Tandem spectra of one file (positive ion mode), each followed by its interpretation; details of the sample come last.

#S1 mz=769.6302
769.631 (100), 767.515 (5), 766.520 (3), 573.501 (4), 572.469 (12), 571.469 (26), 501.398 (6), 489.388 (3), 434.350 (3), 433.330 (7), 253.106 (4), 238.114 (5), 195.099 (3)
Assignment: Best ion formula, uncertain: C49H85O6+. A better scan would help confirm this. tR 10.8 min.

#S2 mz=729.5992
729.599 (100, precursor), 688.556 (1), 687.551 (3, C41H76NaO6+ loss of C3H6), 533.449 (1), 532.442 (4), 531.436 (11, C32H60NaO4+), 517.423 (1), 489.388 (3, C29H54NaO4+), 475.376 (2, C30H51O4+), 434.327 (1), 433.327 (1, C25H46NaO4+), 420.318 (1), 419.315 (3, C26H43O4+), 405.297 (1)
Assignment: Likely formula C44H82O6 ([M+Na]+, ion C44H82NaO6+). Class: Glycerolipids. A better scan would help confirm this. tR 10.9 min.

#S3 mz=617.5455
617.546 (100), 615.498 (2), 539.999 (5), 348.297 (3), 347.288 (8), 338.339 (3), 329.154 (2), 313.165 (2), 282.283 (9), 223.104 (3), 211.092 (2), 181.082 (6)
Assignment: Best ion formula, uncertain: C38H74NaO4+. A better scan would help confirm this. tR 11.0 min.

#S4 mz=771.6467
771.647 (100, precursor), 769.633 (30), 575.496 (2, C35H68NaO4+), 574.490 (7), 573.484 (18), 572.474 (4), 571.471 (6), 517.426 (2), 504.409 (7), 503.405 (21, C30H56NaO4+), 489.387 (1), 475.377 (2, C30H51O4+), 447.344 (2), 305.247 (1)
Assignment: Best ion formula, uncertain: C47H88NaO6+. tR 11.0 min.

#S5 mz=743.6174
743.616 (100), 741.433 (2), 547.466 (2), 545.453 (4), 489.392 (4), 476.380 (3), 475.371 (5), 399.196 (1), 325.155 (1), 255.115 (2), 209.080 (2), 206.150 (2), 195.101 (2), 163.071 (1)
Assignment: Best ion formula, uncertain: C47H83O6+. A better scan would help confirm this. tR 11.0 min.

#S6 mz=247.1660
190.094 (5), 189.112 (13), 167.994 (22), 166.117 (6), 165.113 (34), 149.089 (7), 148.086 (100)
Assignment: By mass alone: 165.113 C8H13N4+, 148.086 C8H10N3+. tR 11.1 min.

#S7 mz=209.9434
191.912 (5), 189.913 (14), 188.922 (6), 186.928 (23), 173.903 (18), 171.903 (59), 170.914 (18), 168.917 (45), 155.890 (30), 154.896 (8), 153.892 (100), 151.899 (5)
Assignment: Likely inorganic or metal-containing ion. tR 11.3 min.

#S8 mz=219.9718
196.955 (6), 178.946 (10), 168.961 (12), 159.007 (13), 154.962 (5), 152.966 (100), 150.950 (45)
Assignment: Likely inorganic or metal-containing ion. tR 11.3 min.

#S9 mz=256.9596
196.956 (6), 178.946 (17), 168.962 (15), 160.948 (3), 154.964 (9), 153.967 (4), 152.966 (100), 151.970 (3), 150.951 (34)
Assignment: Likely inorganic or metal-containing ion. tR 11.4 min.

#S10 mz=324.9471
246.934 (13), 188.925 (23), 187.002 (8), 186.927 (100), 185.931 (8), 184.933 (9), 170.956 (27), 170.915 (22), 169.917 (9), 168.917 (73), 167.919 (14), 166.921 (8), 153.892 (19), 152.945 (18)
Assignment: Likely inorganic or metal-containing ion. tR 11.4 min.

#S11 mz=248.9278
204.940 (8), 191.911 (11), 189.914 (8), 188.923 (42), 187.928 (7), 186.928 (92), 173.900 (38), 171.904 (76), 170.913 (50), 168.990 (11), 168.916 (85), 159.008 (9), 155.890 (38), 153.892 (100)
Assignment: Likely inorganic or metal-containing ion. tR 11.7 min.

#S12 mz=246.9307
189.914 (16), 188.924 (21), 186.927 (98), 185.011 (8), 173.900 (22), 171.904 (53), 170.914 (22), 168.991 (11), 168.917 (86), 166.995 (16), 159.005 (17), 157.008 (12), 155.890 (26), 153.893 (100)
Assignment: Likely inorganic or metal-containing ion. tR 11.7 min.

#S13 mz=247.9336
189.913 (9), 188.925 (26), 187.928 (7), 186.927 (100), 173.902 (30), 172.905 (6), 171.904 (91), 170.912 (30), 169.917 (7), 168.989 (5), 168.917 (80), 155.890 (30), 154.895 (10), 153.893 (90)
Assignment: Likely inorganic or metal-containing ion. tR 11.8 min.

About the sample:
Acquired on: maXis
Study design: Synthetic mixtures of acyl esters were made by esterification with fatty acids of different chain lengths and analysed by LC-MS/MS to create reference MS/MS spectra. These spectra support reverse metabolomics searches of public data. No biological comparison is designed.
Material: synthetic acyl ester mixture with fatty acid C12:1
Method: LC-MS/MS, maXis Q-ToF, positive mode
Run type: standard
Title: Synthetic mixtures of acyl esters
MassIVE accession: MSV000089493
